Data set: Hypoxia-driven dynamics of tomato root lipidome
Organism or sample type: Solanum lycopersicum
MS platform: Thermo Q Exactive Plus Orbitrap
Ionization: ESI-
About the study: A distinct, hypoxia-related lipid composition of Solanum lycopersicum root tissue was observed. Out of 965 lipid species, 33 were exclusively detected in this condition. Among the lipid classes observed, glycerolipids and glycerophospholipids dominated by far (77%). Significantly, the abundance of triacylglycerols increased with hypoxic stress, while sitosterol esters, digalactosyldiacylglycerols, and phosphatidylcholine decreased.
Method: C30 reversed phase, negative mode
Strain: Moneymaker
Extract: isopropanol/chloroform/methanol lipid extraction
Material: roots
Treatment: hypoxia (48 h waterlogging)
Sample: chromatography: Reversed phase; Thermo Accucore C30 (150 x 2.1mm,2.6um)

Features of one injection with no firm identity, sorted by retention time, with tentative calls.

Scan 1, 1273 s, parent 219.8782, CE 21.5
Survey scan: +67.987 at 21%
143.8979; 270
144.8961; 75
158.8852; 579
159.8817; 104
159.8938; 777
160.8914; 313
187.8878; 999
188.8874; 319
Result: Likely inorganic or metal-containing ion. Confidence 0.80.

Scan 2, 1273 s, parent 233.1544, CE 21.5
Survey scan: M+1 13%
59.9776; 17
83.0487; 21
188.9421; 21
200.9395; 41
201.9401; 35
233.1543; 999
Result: Likely inorganic or metal-containing ion. A better scan would help confirm this. Confidence 0.78.

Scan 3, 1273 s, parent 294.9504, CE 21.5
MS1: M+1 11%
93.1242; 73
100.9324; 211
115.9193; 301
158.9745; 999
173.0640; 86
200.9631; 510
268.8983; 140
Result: Likely inorganic or metal-containing ion. Confidence 0.80.

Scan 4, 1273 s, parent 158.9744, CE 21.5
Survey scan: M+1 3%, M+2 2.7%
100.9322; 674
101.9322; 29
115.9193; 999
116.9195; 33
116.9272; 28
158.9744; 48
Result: Likely inorganic or metal-containing ion. Confidence 0.80.

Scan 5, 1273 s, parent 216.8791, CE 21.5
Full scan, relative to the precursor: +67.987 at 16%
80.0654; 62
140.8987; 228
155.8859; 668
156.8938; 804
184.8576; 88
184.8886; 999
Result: Likely inorganic or metal-containing ion. Confidence 0.80.

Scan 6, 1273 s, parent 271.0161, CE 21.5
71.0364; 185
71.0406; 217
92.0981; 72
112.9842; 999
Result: Likely inorganic or metal-containing ion. A better scan would help confirm this. Confidence 0.78.

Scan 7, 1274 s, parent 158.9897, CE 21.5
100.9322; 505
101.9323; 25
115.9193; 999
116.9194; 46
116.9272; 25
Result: Likely inorganic or metal-containing ion. Confidence 0.80. The spectrum may be mixed.

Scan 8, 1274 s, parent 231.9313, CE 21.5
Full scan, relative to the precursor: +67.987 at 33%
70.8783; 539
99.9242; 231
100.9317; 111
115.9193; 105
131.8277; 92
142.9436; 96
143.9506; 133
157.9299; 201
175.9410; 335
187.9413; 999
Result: Likely inorganic or metal-containing ion. Confidence 0.80.

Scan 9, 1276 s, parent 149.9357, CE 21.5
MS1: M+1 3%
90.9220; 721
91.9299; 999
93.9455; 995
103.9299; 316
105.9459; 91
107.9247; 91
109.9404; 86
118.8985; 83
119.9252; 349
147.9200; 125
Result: Likely inorganic or metal-containing ion. Confidence 0.80.

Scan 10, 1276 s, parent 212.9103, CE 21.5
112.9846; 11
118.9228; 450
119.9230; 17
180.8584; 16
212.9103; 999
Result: Likely inorganic or metal-containing ion. Confidence 0.80.

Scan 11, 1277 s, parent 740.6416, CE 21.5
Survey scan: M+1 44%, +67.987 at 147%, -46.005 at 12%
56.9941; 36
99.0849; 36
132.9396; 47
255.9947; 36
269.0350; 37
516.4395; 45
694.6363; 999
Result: Best ion formula, uncertain: C44H86NO7-. Confidence 0.79.
Annotated peaks: 694.6363 = C43H84NO5-

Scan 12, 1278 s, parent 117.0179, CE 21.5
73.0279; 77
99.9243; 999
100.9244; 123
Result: Likely inorganic or metal-containing ion. Confidence 0.80. The spectrum may be mixed.

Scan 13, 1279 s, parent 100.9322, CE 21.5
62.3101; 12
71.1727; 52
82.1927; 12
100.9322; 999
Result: Likely inorganic or metal-containing ion. A better scan would help confirm this. Confidence 0.78.

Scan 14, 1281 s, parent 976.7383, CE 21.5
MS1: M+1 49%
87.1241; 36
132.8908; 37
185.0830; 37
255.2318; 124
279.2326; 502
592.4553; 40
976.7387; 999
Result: Best ion formula, uncertain: C57H103NO9P-. Confidence 0.58.
Candidates for C57H104NO9P [M-H]-, with the chance of each: CCCCCC=CCC=CCCCCCCCC(=O)NCCOP(=O)(O)OCC(COC(=O)CCCCCCCCCCCCCCC)OC(=O)CCCCCCCC=CCC=CCCCCC (10%) | CCCCCC=CCC=CCCCCCCCC(=O)NCCOP(=O)(O)OCC(COC(=O)CCCCCCCC=CCC=CCCCCC)OC(=O)CCCCCCCCCCCCCCC (3%) | CCCCCC=CCC=CCCCCCCCC(=O)NCCOP(=O)(O)OCC(COC(=O)CCCCCCCCCCCCCCC)OC(=O)CCCCCCCC=CC=CCCCCCC (3%) | none of these (84%)
Annotated peaks: 976.7387 = precursor | 279.2326 = C18H31O2- | 255.2318 = C16H31O2-

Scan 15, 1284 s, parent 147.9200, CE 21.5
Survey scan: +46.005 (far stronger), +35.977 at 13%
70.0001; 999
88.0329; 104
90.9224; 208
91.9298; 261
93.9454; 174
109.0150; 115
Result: Likely inorganic or metal-containing ion. Confidence 0.80.
